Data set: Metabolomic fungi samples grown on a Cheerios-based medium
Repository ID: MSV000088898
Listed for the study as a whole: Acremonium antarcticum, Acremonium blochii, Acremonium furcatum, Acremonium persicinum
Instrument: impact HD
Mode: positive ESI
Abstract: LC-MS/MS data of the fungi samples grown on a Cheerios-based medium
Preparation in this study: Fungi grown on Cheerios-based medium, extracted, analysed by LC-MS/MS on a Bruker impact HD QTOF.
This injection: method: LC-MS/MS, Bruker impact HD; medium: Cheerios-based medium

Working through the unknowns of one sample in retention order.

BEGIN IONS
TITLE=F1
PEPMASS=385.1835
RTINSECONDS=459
385.1869 15
383.2587 13
383.2096 11
383.1673 7
311.1421 9
256.1311 8
255.1206 100 C13H19O5+
253.1387 7
253.1058 8
237.1119 9
225.0728 19 C9H14NaO5+
223.0933 15 C10H16NaO4+
221.1144 6 C11H18NaO3+
209.1122 7
209.0766 13 C9H14NaO4+
197.0765 20
195.0965 22
183.0627 63 C7H12NaO4+
181.0838 27
179.1053 8 C11H15O2+
179.0688 13 C10H11O3+
167.1055 7 C10H15O2+
165.0861 7
164.0798 14
139.0728 8 C6H12NaO2+
137.0938 9 C7H14NaO+
137.0566 21 C6H10NaO2+
134.0987 7
125.0584 11 C7H9O2+
125.0202 15 C4H6NaO3+
123.0818 9
123.0407 64
122.0948 12
121.0622 46 C6H10NaO+
109.0619 7 C5H10NaO+
97.0641 10 C6H9O+
END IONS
Best ion formula, uncertain: C17H30NaO8+. This ion alone may not settle the call.

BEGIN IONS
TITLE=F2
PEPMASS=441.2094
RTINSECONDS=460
439.2302 55
438.4106 19
313.1621 20
311.1469 21 C16H23O6+
309.1667 22 C15H26NaO5+
309.1331 21
295.1493 30 C14H24NaO5+
269.1373 29 C14H21O5+
267.1223 57 C14H19O5+
255.1202 100 C11H20NaO5+
253.1422 22 C14H21O4+
253.1061 27 C13H17O5+
251.1234 42 C12H20NaO4+
239.0828 19
237.1454 63 C12H22NaO3+
237.1101 91 C13H17O4+
235.1306 42
223.0938 33 C10H16NaO4+
221.1129 34 C11H18NaO3+
211.0926 24 C9H16NaO4+
209.0789 65
207.0993 19
197.0807 30 C10H13O4+
195.1008 32 C11H15O3+
193.0842 41 C11H13O3+
183.0612 53 C7H12NaO4+
181.0817 69
179.0683 42
177.0879 46 C9H14NaO2+
165.0491 33
164.0810 27
163.0725 35 C8H12NaO2+
137.0574 76 C6H10NaO2+
123.0410 88
122.0964 81
121.0634 24 C8H9O+
END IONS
C20H34NaO9+; most likely C20H34O9 as [M+Na]+. No structure assigned. This scan alone may not settle the call.

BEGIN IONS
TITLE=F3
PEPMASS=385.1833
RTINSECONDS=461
385.1805 7 C17H30NaO8+ precursor
383.3447 7
383.2513 6
383.1967 6
382.3487 7
295.1564 7
256.1232 15
255.1219 100 C13H19O5+
253.1395 8 C12H22NaO4+
253.1034 18 C11H18NaO5+
251.0892 8
237.1104 20
235.1319 6 C14H19O3+
223.0924 10 C10H16NaO4+
221.1163 10
211.0952 9 C11H15O4+
209.0809 13 C11H13O4+
197.0774 19 C8H14NaO4+
195.0960 12
183.0625 24 C7H12NaO4+
181.0825 29 C8H14NaO3+
179.1050 10 C11H15O2+
179.0677 24 C8H12NaO3+
165.0523 13 C7H10NaO3+
164.0790 13
138.0643 14
137.0577 33
136.0493 6
125.0196 10 C4H6NaO3+
123.0820 6
123.0414 43
122.0961 7
122.0352 5
121.0999 12 C9H13+
121.0612 20 C6H10NaO+
109.0970 6
END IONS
Best ion formula, uncertain: C17H30NaO8+.

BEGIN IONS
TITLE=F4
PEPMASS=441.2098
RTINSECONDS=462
441.2054 30 C20H34NaO9+ precursor
439.4145 17
439.2747 17
439.2317 64
438.4068 22
325.1645 18 C17H25O6+
311.1489 16 C16H23O6+
309.1685 18 C17H25O5+
307.1544 22
267.1213 33 C14H19O5+
255.1209 63 C13H19O5+
253.1407 25 C12H22NaO4+
253.1049 25 C13H17O5+
251.1270 30 C14H19O4+
237.1474 49 C14H21O3+
237.1087 73 C11H18NaO4+
235.1304 40 C12H20NaO3+
223.0907 39
211.0941 20 C9H16NaO4+
209.0768 48 C9H14NaO4+
197.0785 35 C8H14NaO4+
195.0979 22 C9H16NaO3+
193.0878 26
183.0602 49
181.0836 57 C8H14NaO3+
179.1036 53 C9H16NaO2+
179.0673 33 C8H12NaO3+
177.0886 50 C9H14NaO2+
165.0515 36 C7H10NaO3+
164.0776 20
163.0720 17 C8H12NaO2+
137.0573 55 C6H10NaO2+
123.0791 22
123.0415 100
122.0952 50
121.0626 44 C6H10NaO+
END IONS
C20H34NaO9+; most likely C20H34O9 as [M+Na]+. No structure assigned. This scan alone may not settle the call.

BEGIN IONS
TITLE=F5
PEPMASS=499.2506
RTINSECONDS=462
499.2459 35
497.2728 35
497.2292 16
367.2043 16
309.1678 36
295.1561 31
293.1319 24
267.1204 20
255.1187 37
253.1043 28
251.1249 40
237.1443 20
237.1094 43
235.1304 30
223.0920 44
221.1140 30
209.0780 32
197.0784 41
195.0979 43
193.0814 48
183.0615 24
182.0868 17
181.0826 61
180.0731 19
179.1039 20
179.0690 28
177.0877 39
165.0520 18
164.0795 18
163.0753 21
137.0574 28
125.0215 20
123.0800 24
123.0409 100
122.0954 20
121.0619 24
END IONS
Fragments with one fitting formula: 122.0954 C8H12N+.

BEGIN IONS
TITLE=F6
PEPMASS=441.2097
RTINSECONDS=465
441.2073 20 C20H34NaO9+ precursor
439.2292 39
438.4080 27
309.1661 30 C15H26NaO5+
309.1369 19
293.1370 17
269.1330 23
267.1209 40 C14H19O5+
255.1220 61 C13H19O5+
253.1004 16
251.1264 23 C14H19O4+
251.0898 27
249.1127 23
237.1447 41 C12H22NaO3+
237.1084 45 C11H18NaO4+
235.1319 17 C14H19O3+
221.1121 16
211.0937 26 C9H16NaO4+
209.0782 65 C9H14NaO4+
197.0773 58 C8H14NaO4+
195.0951 17
193.0845 57 C11H13O3+
183.0594 44
181.0837 64 C8H14NaO3+
179.1040 22 C9H16NaO2+
179.0661 26
177.0883 35 C9H14NaO2+
153.0531 17 C8H9O3+
139.0743 17 C8H11O2+
139.0377 17 C7H7O3+
137.0555 47
125.0209 17 C4H6NaO3+
123.0807 19
123.0406 100
122.0953 75
121.0627 37 C6H10NaO+
END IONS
C20H34NaO9+; most likely C20H34O9 as [M+Na]+. No structure assigned. This scan alone may not settle the call.

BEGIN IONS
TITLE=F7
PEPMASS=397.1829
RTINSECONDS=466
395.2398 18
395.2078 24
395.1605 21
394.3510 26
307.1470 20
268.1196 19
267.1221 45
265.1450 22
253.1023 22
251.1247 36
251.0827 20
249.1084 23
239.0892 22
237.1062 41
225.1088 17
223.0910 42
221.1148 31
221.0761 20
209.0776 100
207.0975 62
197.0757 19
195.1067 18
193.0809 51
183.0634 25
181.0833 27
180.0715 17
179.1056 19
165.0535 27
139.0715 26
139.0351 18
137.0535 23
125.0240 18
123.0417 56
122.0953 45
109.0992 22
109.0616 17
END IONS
Ion formula C18H30NaO8+; adduct and structure open. This scan alone may not settle the call.

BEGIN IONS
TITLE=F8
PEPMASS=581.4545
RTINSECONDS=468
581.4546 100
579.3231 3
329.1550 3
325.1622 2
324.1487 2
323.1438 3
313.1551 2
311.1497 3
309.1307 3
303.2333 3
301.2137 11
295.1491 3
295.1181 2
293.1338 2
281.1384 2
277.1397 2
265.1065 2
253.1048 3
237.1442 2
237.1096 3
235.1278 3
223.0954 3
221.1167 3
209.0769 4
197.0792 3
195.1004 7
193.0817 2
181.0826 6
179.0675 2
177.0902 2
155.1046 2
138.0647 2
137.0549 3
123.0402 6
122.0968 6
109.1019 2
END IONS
Best ion formula, uncertain: C36H62NaO4+. This ion alone may not settle the call.

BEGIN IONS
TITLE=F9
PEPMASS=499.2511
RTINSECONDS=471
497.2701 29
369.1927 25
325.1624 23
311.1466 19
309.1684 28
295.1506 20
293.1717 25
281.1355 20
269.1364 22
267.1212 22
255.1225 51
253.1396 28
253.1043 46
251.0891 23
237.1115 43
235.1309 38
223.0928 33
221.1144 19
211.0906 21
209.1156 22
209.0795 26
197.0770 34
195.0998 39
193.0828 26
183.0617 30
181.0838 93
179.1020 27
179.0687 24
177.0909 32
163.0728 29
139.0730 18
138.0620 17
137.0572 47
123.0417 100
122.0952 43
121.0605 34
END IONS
Fragments with one fitting formula: 122.0952 C8H12N+.

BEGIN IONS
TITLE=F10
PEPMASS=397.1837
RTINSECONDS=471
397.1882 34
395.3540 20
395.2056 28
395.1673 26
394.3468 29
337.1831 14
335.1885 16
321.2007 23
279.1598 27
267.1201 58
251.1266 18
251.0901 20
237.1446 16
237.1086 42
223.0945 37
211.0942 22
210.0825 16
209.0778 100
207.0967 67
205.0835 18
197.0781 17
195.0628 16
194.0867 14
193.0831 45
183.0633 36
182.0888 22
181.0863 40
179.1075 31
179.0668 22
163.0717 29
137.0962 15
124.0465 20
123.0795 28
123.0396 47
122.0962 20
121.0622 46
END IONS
Best ion formula, uncertain: C20H29O8+. This scan alone may not settle the call. Much of the strong signal is not assigned to this ion.

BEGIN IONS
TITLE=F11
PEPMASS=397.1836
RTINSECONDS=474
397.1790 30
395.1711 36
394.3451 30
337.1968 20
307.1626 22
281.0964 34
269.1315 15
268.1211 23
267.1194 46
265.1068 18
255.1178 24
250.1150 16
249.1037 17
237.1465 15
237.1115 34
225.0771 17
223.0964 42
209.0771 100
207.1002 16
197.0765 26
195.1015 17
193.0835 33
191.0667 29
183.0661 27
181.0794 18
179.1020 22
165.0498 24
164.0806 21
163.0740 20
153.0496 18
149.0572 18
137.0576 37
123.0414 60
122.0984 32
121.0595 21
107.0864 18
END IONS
Best ion formula, uncertain: C20H29O8+. This scan alone may not settle the call. Much of the strong signal is not assigned to this ion.

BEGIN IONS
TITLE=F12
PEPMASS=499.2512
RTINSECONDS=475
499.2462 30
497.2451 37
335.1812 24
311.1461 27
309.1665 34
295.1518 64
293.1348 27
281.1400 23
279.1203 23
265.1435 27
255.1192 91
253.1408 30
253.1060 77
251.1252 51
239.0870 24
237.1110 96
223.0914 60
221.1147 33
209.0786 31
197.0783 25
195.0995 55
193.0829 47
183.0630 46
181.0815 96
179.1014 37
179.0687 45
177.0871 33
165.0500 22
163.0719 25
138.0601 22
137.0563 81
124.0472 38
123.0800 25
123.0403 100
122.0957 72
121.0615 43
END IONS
Fragments with one fitting formula: 122.0957 C8H12N+.

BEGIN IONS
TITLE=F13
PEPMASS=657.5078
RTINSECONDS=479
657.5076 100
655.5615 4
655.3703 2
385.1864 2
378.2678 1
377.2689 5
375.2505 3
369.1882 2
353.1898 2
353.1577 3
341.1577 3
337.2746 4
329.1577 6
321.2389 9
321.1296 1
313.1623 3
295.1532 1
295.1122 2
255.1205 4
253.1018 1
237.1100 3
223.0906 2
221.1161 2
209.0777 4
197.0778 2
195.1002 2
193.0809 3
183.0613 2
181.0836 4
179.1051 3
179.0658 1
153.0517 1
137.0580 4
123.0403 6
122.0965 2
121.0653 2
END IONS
Best ion formula, uncertain: C39H70NaO6+.

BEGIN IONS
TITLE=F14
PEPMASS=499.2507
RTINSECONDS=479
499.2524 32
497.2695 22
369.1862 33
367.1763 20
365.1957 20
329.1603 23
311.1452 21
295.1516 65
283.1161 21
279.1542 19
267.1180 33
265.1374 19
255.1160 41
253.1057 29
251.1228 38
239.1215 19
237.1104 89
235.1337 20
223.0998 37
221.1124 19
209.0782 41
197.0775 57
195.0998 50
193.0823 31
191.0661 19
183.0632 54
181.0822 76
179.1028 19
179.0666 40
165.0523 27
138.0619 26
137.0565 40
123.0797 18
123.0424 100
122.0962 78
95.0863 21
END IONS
Fragments with one fitting formula: 122.0962 C8H12N+.

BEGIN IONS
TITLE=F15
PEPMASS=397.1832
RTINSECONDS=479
395.2392 19
395.2019 20
394.3501 25
337.1573 18
309.1597 18
307.1542 17
295.1512 22 C14H24NaO5+
279.1551 22 C14H24NaO4+
267.1201 100 C12H20NaO5+
265.1070 23
253.1426 25 C14H21O4+
251.1272 24 C14H19O4+
251.0913 20
249.1129 31
237.1094 67 C11H18NaO4+
235.0978 23
223.0964 59 C12H15O4+
221.1165 18 C13H17O3+
211.0956 18 C11H15O4+
209.0785 82 C9H14NaO4+
207.0967 52
195.0991 21 C9H16NaO3+
193.0863 44
191.0684 26
181.0818 24 C8H14NaO3+
179.0678 20 C8H12NaO3+
177.0879 28 C9H14NaO2+
165.0880 19 C8H14NaO2+
164.0796 19
135.1136 22
125.0561 15 C5H10NaO2+
123.0415 59
122.0965 26
121.1008 27 C9H13+
121.0623 22 C6H10NaO+
107.0866 18
END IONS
C18H30NaO8+; most likely C18H30O8 as [M+Na]+. No structure assigned. This scan alone may not settle the call.
